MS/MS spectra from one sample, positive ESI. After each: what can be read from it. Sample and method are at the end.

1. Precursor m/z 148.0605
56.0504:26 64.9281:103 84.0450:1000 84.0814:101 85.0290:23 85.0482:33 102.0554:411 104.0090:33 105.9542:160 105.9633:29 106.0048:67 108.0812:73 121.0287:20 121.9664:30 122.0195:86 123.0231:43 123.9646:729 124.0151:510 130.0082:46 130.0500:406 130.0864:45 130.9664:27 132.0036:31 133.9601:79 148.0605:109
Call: Neutral losses: H2O to 130.0500, CH2O2 to 102.0554, CH2O2 + H2O to 84.0450. Fragment formulas: 130.0500 C5H8NO3+, 102.0554 C4H8NO2+, 84.0450 C4H6NO+. [M+H]+ of C5H9NO4; a weak lead is glutamic acid, NC(CCC(=O)O)C(=O)O or something close to it. Confidence 0.67. It comes off at 725 s.
Candidates for C5H9NO4 [M+H]+, with the chance of each: 0.32 glutamic acid, NC(CCC(=O)O)C(=O)O; 0.03 4-amino-4-formyloxybutanoic acid, NC(CCC(=O)O)OC=O; 0.65 none of these

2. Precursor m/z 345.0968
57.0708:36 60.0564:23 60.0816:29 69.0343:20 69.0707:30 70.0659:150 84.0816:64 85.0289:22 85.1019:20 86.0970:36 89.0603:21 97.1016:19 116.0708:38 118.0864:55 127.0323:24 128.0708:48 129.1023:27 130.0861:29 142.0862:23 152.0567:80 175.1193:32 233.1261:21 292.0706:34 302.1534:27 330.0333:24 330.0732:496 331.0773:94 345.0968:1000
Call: Low-mass fragments fit 129.1023 C6H13N2O+, 128.0708 C6H10NO2+, 118.0864 C5H12NO2+, 116.0708 C5H10NO2+, 86.0970 C5H12N+. It comes off at 728 s.

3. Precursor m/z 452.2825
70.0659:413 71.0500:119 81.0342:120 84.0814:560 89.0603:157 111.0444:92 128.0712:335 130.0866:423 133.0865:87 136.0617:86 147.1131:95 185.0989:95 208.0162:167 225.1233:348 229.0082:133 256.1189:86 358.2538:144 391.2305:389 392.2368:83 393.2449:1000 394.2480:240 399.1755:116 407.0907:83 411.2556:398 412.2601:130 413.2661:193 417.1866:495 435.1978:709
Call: Low-mass fragments fit 147.1131 C6H15N2O2+, 133.0865 C6H13O3+, 130.0866 C6H12NO2+, 128.0712 C6H10NO2+, 111.0444 C6H7O2+, 89.0603 C4H9O2+, 84.0814 C5H10N+, 81.0342 C5H5O+. It comes off at 735 s.

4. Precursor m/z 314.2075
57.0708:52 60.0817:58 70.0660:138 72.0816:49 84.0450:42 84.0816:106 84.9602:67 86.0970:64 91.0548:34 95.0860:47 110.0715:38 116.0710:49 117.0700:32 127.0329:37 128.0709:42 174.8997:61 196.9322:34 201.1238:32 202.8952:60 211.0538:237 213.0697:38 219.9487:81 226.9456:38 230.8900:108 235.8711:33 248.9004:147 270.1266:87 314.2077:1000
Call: Best ion formula, uncertain: C15H28N3O4+. This spectrum alone may not be enough to confirm it. It comes off at 727 s.

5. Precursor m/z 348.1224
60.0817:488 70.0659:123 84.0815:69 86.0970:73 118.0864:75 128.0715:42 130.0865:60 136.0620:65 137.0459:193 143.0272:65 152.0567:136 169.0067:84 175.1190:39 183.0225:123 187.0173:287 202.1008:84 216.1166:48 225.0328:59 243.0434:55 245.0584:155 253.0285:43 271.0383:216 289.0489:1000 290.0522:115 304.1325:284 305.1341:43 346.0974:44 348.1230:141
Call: Neutral losses: CO2 to 304.1325, C3H9N to 289.0489. Low-mass fragments fit 137.0459 C5H5N4O+, 136.0620 C5H6N5+, 130.0865 C6H12NO2+, 118.0864 C5H12NO2+, 86.0970 C5H12N+, 84.0815 C5H10N+. It comes off at 723 s.

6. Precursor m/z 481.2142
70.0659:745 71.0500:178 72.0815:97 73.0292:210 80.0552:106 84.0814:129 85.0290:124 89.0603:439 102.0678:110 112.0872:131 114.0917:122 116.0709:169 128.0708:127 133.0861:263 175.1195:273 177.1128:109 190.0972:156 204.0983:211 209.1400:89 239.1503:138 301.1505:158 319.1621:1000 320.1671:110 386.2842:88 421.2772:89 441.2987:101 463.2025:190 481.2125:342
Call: Neutral losses: C6H10O5 to 319.1621. Low-mass fragments fit 133.0861 C6H13O3+, 128.0708 C6H10NO2+, 116.0709 C5H10NO2+, 114.0917 C6H12NO+, 112.0872 C5H10N3+, 89.0603 C4H9O2+, 85.0290 C4H5O2+, 84.0814 C5H10N+. It comes off at 727 s.

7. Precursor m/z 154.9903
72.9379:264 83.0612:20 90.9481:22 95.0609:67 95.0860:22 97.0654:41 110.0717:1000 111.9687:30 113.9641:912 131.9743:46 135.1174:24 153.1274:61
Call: Probably not a sample metabolite as such: iron adduct ion, FeC4H7N2O+. Confidence 0.95. It comes off at 728 s.

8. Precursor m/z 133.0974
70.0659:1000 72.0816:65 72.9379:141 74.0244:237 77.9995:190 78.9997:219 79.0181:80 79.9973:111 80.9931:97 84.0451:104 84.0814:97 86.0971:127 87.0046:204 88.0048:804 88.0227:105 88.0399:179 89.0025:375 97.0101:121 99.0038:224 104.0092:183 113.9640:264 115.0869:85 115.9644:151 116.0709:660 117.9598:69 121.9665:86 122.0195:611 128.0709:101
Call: Neutral losses: NH3 to 116.0709, C2H7N to 88.0399, C3H9N to 74.0244. Main product ions: 116.0709 C5H10NO2+, 70.0659 C4H8N+. Likely formula C5H12N2O2 ([M+H]+, ion C5H13N2O2+). Some main peaks are unassigned, so the spectrum may be mixed. It comes off at 735 s.

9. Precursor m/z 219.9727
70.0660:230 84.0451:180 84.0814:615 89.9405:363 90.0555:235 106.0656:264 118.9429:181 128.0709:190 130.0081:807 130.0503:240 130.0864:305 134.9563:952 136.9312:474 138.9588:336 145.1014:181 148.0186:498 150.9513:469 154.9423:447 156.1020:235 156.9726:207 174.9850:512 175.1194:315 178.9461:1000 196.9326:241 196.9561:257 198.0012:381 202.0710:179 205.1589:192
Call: Probably not a sample metabolite as such: iron adduct ion, FeC5H10NO3S+. Confidence 0.90. It comes off at 727 s.

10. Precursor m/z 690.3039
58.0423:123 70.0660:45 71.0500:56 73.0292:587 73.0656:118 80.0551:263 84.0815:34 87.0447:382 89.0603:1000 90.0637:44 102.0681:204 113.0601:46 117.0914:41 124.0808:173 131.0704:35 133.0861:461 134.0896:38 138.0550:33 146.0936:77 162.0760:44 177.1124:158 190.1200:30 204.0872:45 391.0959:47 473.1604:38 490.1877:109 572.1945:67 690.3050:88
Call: Low-mass fragments fit 133.0861 C6H13O3+, 89.0603 C4H9O2+, 87.0447 C4H7O2+. It comes off at 738 s.

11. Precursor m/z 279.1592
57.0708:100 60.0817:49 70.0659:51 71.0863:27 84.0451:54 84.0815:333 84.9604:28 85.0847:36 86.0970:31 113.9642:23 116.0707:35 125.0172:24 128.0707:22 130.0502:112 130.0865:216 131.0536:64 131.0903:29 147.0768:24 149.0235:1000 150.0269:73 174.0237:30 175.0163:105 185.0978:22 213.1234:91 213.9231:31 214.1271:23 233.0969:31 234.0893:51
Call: Low-mass fragments fit 130.0865 C6H12NO2+, 84.0815 C5H10N+. It comes off at 738 s.

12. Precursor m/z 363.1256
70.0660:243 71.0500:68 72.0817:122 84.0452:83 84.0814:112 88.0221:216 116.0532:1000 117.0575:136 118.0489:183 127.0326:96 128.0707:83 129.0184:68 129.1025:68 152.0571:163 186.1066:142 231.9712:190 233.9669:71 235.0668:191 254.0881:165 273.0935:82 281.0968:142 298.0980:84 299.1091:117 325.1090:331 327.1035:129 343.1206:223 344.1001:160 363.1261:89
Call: Neutral losses: HF to 343.1206. Low-mass fragments fit 129.1025 C6H13N2O+, 129.0184 C5H5O4+, 128.0707 C6H10NO2+, 84.0814 C5H10N+. It comes off at 727 s.

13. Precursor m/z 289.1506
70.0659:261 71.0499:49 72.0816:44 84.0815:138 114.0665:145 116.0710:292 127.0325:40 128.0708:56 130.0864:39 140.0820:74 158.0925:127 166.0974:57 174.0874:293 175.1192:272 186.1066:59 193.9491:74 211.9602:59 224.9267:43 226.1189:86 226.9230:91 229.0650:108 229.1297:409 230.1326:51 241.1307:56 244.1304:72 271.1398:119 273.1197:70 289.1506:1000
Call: Neutral losses: H2O to 271.1398, CH3NO to 244.1304, C2H4O2 to 229.1297. Best ion formula, uncertain: C11H21N4O5+. This spectrum alone may not be enough to confirm it. Confidence 0.76. It comes off at 725 s.

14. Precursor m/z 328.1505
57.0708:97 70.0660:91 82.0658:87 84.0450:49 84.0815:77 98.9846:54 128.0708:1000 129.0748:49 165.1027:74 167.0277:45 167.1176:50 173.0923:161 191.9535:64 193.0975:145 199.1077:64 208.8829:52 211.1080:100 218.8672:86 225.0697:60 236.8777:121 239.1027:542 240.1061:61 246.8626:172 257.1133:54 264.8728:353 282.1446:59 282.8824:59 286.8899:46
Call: Main product ions: 239.1027 C11H15N2O4+, 211.1080 C10H15N2O3+, 193.0975 C10H13N2O2+, 173.0923 C7H13N2O3+, 128.0708 C6H10NO2+, 57.0708 C4H9+. Best ion formula, uncertain: C14H22N3O6+. Confidence 0.63. It comes off at 732 s.

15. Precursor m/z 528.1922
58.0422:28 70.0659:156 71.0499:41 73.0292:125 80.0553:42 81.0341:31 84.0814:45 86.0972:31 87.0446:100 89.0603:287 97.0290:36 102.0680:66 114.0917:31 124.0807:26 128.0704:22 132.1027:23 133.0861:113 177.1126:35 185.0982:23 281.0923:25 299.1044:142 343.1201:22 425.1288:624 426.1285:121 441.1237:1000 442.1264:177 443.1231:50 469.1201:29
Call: Low-mass fragments fit 133.0861 C6H13O3+, 89.0603 C4H9O2+, 87.0446 C4H7O2+. It comes off at 727 s.

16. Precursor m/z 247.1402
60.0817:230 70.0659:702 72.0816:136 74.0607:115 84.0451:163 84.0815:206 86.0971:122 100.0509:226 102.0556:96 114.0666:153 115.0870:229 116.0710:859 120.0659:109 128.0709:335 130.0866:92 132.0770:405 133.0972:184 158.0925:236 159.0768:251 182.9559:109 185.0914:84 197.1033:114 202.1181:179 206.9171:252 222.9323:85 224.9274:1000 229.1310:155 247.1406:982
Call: Neutral losses: H2O to 229.1310, CH3NO to 202.1181. Fragment formulas: 116.0710 C5H10NO2+, 70.0659 C4H8N+. Likely formula C9H18N4O4 ([M+H]+, ion C9H19N4O4+). Class: Carboxylic acids and derivatives. Confidence 0.95. It comes off at 737 s.

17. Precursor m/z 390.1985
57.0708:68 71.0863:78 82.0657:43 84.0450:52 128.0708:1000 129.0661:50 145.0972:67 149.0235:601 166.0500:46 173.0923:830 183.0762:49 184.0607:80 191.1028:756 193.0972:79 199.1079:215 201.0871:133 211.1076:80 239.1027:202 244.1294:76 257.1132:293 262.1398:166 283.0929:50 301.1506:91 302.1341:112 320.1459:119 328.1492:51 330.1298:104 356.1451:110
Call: Fragments: 191.1028 C7H15N2O4+, 173.0923 C7H13N2O3+, 149.0235 C8H5O3+, 128.0708 C6H10NO2+. [M+H]+ of C15H27N5O7; a weak lead is CC(N)C(=O)NC(CCC(=O)NC(CCCC(N)C(=O)O)C(=O)O)C(N)=O or something close to it. Class: Carboxylic acids and derivatives. Confidence 0.52. It comes off at 728 s.
Candidates for C15H27N5O7 [M+H]+, with the chance of each: 0.40 CC(N)C(=O)NC(CCC(=O)NC(CCCC(N)C(=O)O)C(=O)O)C(N)=O; 0.04 CC(N)C(=O)NC(CCC(=O)NC(CCCC(N)C(N)=O)C(=O)O)C(=O)O (in silico); 0.56 none of these

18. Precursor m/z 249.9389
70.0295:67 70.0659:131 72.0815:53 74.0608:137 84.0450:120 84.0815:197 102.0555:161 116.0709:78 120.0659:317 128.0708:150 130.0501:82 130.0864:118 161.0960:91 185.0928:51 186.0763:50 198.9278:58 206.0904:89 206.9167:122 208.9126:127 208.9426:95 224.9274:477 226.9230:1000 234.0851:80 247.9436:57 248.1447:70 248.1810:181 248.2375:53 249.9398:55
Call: No annotation. It comes off at 723 s.

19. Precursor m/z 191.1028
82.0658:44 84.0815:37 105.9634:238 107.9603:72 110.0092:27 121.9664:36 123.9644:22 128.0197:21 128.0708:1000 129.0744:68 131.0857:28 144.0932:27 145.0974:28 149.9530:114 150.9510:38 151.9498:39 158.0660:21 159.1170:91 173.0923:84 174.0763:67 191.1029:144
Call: Peaks explained: 173.0923 C7H13N2O3+, 128.0708 C6H10NO2+. Likely formula C7H14N2O4 ([M+H]+, ion C7H15N2O4+). Confidence 0.80. It comes off at 726 s.
Candidates for C7H14N2O4 [M+H]+, with the chance of each: 0.28 2,6-diaminopimelic acid, NC(CCCC(N)C(=O)O)C(=O)O; 0.72 none of these

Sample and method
Organism: Streptomyces nojiriensis
Acquired on: Q Exactive HF
Sample: genotype: wild type; genome: CP071139; strain: JCM 3382; material: culture extract
Data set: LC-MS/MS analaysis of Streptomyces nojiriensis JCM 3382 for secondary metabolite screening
